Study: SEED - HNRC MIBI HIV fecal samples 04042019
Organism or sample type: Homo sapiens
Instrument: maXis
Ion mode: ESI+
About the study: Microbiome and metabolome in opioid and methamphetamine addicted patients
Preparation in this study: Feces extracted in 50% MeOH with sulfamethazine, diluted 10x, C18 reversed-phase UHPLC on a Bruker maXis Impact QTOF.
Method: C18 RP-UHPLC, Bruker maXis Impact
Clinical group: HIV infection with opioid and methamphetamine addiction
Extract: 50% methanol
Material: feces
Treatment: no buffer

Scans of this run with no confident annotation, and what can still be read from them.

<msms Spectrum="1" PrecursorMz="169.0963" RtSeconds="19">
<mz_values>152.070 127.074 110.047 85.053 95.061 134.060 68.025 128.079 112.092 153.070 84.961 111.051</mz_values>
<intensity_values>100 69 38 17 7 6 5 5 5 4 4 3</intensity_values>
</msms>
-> Tentatively 2-(4,6-diamino-1,3,5-triazin-2-yl)guanidine, NC(N)=Nc1nc(N)nc(N)n1 (C4H8N8, [M+H]+). (p = 0.67).
Candidates for C4H8N8 [M+H]+, with the chance of each: 67% 2-(4,6-diamino-1,3,5-triazin-2-yl)guanidine, NC(N)=Nc1nc(N)nc(N)n1; 33% not listed

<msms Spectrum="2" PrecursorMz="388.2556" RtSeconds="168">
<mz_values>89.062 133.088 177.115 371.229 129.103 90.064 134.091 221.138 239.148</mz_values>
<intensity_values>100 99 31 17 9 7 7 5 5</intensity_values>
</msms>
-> [M+NH4]+ of C16H34O9, probably Octaethylene glycol, OCCOCCOCCOCCOCCOCCOCCOCCO. Class: Organooxygen compounds. (p = 0.89).
Peak assignments: 89.062: C4H9O2+; 133.088: C6H13O3+; 177.115: C8H17O4+; 371.229: C16H35O9+ (loss of NH3)
Candidates for C16H34O9 [M+NH4]+, with the chance of each: 89% Octaethylene glycol, OCCOCCOCCOCCOCCOCCOCCOCCO; 11% not listed

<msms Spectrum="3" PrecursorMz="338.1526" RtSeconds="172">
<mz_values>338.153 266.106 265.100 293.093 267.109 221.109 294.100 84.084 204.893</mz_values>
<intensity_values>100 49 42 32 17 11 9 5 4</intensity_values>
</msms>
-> [M+H]+ of C19H19N3O3, probably Zolpidem carboxylic acid, Cc1ccc2nc(-c3ccc(C(=O)O)cc3)c(CC(=O)N(C)C)n2c1. Class: Azoles. (p = 0.86).
Peak assignments: 221.109: C15H13N2+; 265.100: C16H13N2O2+ (loss of C3H7NO); 293.093: C17H13N2O3+ (loss of C2H7N); 338.153: precursor
Candidates for C19H19N3O3 [M+H]+, with the chance of each: 86% Zolpidem carboxylic acid, Cc1ccc2nc(-c3ccc(C(=O)O)cc3)c(CC(=O)N(C)C)n2c1; 9% Cc1ccc(-c2nc3ccc(C(=O)O)cn3c2CC(=O)N(C)C)cc1; 5% not listed

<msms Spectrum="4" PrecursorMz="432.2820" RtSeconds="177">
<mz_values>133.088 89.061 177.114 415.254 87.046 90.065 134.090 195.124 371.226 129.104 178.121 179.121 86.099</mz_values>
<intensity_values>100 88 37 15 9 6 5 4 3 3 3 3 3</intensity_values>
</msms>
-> [M+NH4]+ of C18H38O10, probably Nonaethylene glycol, OCCOCCOCCOCCOCCOCCOCCOCCOCCO. Class: Organooxygen compounds. (p = 0.87).
Peak assignments: 87.046: C4H7O2+; 89.061: C4H9O2+; 133.088: C6H13O3+; 177.114: C8H17O4+; 195.124: C8H19O5+; 415.254: C18H39O10+ (loss of NH3)
Candidates for C18H38O10 [M+NH4]+, with the chance of each: 87% Nonaethylene glycol, OCCOCCOCCOCCOCCOCCOCCOCCOCCO; 13% not listed

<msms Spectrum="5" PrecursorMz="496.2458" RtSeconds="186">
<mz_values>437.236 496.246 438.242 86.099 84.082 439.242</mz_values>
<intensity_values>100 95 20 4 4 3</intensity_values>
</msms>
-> Best ion formula, uncertain: C27H34N3O6+. This scan alone may not settle the call.

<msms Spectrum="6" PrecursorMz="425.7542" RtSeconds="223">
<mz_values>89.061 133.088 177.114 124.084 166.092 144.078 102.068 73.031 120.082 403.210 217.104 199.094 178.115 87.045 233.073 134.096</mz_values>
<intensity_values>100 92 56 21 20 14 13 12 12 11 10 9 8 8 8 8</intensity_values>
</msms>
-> By mass alone: 89.061 C4H9O2+, 87.045 C4H7O2+, 73.031 C3H5O2+. Often a marker: 89.061 (polyethylene glycol unit); isomers are possible.

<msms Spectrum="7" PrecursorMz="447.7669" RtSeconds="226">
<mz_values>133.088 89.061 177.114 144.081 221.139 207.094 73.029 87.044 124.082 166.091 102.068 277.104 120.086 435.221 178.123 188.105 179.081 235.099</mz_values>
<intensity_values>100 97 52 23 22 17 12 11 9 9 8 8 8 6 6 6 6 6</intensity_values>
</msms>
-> By mass alone: 89.061 C4H9O2+, 87.044 C4H7O2+, 73.029 C3H5O2+. Often a marker: 89.061 (polyethylene glycol unit); isomers are possible.

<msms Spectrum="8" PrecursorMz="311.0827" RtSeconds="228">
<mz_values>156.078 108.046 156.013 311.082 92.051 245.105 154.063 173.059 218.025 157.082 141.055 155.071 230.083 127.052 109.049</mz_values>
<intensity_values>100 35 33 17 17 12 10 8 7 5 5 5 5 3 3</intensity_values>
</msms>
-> [M+H]+ of C12H14N4O4S, probably Sulfadimethoxine, COc1cc(NS(=O)(=O)c2ccc(N)cc2)nc(OC)n1. Class: Benzene and substituted derivatives. (p = 0.79).
Peak assignments: 92.051: C6H6N+; 108.046: C6H6NO+; 154.063: C6H8N3O2+; 156.013: C6H6NO2S+; 156.078: C6H10N3O2+; 218.025: C6H8N3O4S+ (loss of C6H7N); 245.105: C12H13N4O2+ (loss of H2O2S); 311.082: precursor
Candidates for C12H14N4O4S [M+H]+, with the chance of each: 79% Sulfadimethoxine, COc1cc(NS(=O)(=O)c2ccc(N)cc2)nc(OC)n1; 9% sulphamoprine, COc1cc(OC)nc(NS(=O)(=O)c2ccc(N)cc2)n1; 5% Sulfadoxine, COc1ncnc(NS(=O)(=O)c2ccc(N)cc2)c1OC; 7% not listed

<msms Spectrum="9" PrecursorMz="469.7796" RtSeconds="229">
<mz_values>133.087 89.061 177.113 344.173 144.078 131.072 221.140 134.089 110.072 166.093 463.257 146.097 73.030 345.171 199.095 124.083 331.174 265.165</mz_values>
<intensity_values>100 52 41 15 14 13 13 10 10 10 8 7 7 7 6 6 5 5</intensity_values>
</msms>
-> By mass alone: 89.061 C4H9O2+, 73.030 C3H5O2+. Often a marker: 89.061 (polyethylene glycol unit); isomers are possible.

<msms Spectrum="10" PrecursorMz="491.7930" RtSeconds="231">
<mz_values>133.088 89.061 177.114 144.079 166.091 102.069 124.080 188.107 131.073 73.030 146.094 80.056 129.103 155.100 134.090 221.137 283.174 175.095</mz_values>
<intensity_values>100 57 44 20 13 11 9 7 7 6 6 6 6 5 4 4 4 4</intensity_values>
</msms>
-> By mass alone: 89.061 C4H9O2+, 73.030 C3H5O2+. Often a marker: 89.061 (polyethylene glycol unit); isomers are possible.

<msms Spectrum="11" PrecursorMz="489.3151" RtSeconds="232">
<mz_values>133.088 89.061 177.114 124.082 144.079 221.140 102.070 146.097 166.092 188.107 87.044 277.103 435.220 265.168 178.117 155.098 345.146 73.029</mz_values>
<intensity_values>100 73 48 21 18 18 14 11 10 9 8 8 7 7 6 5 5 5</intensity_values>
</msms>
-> By mass alone: 89.061 C4H9O2+, 87.044 C4H7O2+, 73.029 C3H5O2+. Often a marker: 89.061 (polyethylene glycol unit); isomers are possible.

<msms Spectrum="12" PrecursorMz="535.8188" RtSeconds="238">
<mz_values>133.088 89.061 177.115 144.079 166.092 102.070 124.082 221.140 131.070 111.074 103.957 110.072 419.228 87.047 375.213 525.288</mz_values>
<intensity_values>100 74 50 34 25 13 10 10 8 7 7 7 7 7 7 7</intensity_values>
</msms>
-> By mass alone: 89.061 C4H9O2+, 87.047 C4H7O2+. Often a marker: 89.061 (polyethylene glycol unit); isomers are possible.

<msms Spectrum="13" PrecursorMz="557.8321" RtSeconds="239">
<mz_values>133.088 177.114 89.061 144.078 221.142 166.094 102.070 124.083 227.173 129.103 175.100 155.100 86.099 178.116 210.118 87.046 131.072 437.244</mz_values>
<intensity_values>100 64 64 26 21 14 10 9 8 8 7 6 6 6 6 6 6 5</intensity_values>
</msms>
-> By mass alone: 89.061 C4H9O2+, 87.046 C4H7O2+. Often a marker: 89.061 (polyethylene glycol unit); isomers are possible.

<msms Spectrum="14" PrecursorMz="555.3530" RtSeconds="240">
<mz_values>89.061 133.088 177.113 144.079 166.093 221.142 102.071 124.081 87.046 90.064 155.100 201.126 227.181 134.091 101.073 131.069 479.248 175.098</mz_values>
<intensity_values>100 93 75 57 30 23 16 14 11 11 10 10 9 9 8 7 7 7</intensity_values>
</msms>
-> By mass alone: 101.073 C4H9N2O+, 89.061 C4H9O2+, 87.046 C4H7O2+. Often a marker: 89.061 (polyethylene glycol unit); isomers are possible.

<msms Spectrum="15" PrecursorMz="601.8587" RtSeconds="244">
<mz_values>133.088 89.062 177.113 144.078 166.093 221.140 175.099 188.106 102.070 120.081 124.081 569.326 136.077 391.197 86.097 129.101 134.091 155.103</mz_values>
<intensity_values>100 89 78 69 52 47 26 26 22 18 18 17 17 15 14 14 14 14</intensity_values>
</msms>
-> By mass alone: 89.062 C4H9O2+, 86.097 C5H12N+. Often a marker: 89.062 (polyethylene glycol unit); isomers are possible.

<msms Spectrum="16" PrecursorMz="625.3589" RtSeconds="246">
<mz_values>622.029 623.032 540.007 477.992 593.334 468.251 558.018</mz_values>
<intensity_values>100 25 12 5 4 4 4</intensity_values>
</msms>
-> Best ion formula, uncertain: C34H49N4O7+. This scan alone may not settle the call. Much of the strong signal is not assigned to this ion.

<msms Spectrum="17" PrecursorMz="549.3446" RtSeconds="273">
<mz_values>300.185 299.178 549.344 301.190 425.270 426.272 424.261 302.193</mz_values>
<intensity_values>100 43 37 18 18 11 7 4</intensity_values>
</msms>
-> C32H45N4O4+; most likely C32H44N4O4 as [M+H]+. No structure assigned. Class: Tetrapyrroles and derivatives. This scan alone may not settle the call. (p = 0.89).
Peak assignments: 424.261: C25H34N3O3+; 425.270: C27H37O4+; 549.344: precursor

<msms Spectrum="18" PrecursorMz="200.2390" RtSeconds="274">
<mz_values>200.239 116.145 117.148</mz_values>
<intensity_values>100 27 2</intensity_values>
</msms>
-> The ion is C13H30N+. Class: Organonitrogen compounds. (p = 1.00).
Peak assignments: 116.145: C7H18N+ (loss of C6H12); 200.239: precursor

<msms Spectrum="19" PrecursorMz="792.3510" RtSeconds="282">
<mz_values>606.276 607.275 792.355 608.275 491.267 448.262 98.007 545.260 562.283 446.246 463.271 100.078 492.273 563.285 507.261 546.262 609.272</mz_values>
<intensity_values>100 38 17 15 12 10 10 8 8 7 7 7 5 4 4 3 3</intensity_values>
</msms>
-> C40H54N7O6S2+; most likely C40H53N7O6S2 as [M+H]+. No structure assigned. This scan alone may not settle the call. (p = 0.72).
Peak assignments: 98.007: C4H4NS+; 100.078: C5H10NO+
Candidates for C40H53N7O6S2 [M+H]+, with the chance of each: 42% CN(Cc1csc(C(C)(C)O)n1)C(=O)NC(CCN1CCOCC1)C(=O)NC(CCC(Cc1ccccc1)NC(=O)OCc1cncs1)Cc1ccccc1; 3% CC(CO)c1nc(CN(C)C(=O)NC(CCN2CCOCC2)C(=O)NC(CCC(Cc2ccccc2)NC(=O)OCc2cncs2)Cc2ccccc2)cs1 (in silico); 55% not listed

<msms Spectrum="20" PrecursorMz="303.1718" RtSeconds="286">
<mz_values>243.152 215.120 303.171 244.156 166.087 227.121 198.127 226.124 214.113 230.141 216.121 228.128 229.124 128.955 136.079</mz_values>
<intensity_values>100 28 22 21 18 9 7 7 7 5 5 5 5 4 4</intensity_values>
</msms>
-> [M+H]+ of C17H22N2O3; a weak lead is CCC1=C(C)C(=O)NC1=Cc1[nH]c(C)c(CCC(=O)O)c1C or something close to it. Class: Tetrapyrroles and derivatives. (p = 0.51).
Peak assignments: 136.079: C8H10NO+; 166.087: C9H12NO2+; 215.120: C13H15N2O+ (loss of C4H8O2); 226.124: C15H16NO+ (loss of C2H7NO2); 227.121: C14H15N2O+ (loss of C3H8O2); 229.124: C15H17O2+ (loss of C2H6N2O); 243.152: C15H19N2O+ (loss of C2H4O2); 303.171: precursor
Candidates for C17H22N2O3 [M+H]+, with the chance of each: 20% CCC1=C(C)C(=O)NC1=Cc1[nH]c(C)c(CCC(=O)O)c1C; 4% CCC1=C(CC)C(=Cc2[nH]cc(CCC(=O)O)c2C)NC1=O; 3% CCC1=C(C)C(=O)NC1=Cc1cc(C)c(CCCC(=O)O)[nH]1; 73% not listed

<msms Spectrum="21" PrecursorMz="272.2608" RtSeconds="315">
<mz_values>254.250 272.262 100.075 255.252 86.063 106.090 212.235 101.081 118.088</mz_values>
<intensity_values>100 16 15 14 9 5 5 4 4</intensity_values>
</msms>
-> C16H34NO2+; most likely C16H33NO2 as [M+H]+. No structure assigned. (p = 0.81).
Peak assignments: 100.075: C5H10NO+; 254.250: C16H32NO+ (loss of H2O); 272.262: precursor
Candidates for C16H33NO2 [M+H]+, with the chance of each: 11% CCCCCCCCCCCCN1CCOC(O)C1 (in silico); 89% not listed

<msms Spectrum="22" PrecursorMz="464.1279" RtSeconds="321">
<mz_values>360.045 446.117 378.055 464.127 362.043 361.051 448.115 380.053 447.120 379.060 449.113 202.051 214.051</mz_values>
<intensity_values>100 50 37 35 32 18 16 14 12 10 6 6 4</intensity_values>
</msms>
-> C23H24ClFNO6+; most likely C23H23ClFNO6 as [M+H]+. No structure assigned. Class: Quinolines and derivatives. This scan alone may not settle the call. (p = 0.90).
Peak assignments: 360.045: C18H12ClFNO4+; 378.055: C18H14ClFNO5+ (loss of C5H10O); 380.053: C21H12ClFNO3+ (loss of C2H12O3); 446.117: C23H22ClFNO5+ (loss of H2O); 464.127: precursor
Candidates for C23H23ClFNO6 [M+H]+, with the chance of each: 24% COc1cc2c(cc1C(O)c1cccc(Cl)c1F)c(=O)c(C(=O)O)cn2C(CO)C(C)C; 18% COc1cc2c(cc1Cc1ccc(O)c(Cl)c1F)c(=O)c(C(=O)O)cn2C(CO)C(C)C; 3% COc1cc2c(cc1Cc1cccc(Cl)c1F)c(O)c(C(=O)O)c(=O)n2C(CO)C(C)C; 55% not listed

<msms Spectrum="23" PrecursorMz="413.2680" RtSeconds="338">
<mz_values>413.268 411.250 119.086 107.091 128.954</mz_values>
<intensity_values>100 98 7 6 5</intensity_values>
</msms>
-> The ion is C24H38NaO4+. This scan alone may not settle the call.

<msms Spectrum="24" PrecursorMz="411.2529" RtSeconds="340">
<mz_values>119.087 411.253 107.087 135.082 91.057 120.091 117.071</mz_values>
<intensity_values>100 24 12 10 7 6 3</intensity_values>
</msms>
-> Best ion formula, uncertain: C24H36NaO4+. This scan alone may not settle the call. (p = 0.87).
Peak assignments: 91.057: C7H7+; 107.087: C8H11+; 119.087: C9H11+; 135.082: C9H11O+; 411.253: precursor

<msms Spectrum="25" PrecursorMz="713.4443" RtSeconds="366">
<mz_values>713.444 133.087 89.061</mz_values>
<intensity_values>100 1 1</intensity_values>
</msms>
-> C36H66NaO12+; most likely C36H66O12 as [M+Na]+. No structure assigned. Another ion of the same compound would help confirm this. (p = 0.88).
Peak assignments: 89.061: C4H9O2+; 133.087: C6H13O3+; 713.444: precursor
